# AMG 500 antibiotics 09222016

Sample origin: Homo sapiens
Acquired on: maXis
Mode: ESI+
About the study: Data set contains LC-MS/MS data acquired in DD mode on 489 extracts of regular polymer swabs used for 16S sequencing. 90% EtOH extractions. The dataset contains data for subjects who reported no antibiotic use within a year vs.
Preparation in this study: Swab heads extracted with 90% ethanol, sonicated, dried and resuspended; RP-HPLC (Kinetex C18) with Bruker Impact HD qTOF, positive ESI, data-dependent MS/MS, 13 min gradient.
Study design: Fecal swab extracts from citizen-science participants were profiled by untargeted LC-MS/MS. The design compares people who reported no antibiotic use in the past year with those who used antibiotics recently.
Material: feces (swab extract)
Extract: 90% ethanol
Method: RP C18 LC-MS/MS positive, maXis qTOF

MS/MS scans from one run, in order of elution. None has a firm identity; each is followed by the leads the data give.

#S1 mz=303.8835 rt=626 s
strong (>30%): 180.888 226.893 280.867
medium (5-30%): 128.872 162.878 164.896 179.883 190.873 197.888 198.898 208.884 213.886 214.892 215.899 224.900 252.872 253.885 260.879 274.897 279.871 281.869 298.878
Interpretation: Likely inorganic or metal-containing ion.

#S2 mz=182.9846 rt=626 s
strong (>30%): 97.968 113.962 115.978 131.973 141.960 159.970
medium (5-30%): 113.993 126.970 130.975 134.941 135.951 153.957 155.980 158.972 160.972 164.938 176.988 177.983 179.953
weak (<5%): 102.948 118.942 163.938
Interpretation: Likely inorganic or metal-containing ion.

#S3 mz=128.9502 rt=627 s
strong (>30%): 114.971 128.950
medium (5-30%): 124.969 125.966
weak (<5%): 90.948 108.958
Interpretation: Likely inorganic or metal-containing ion.
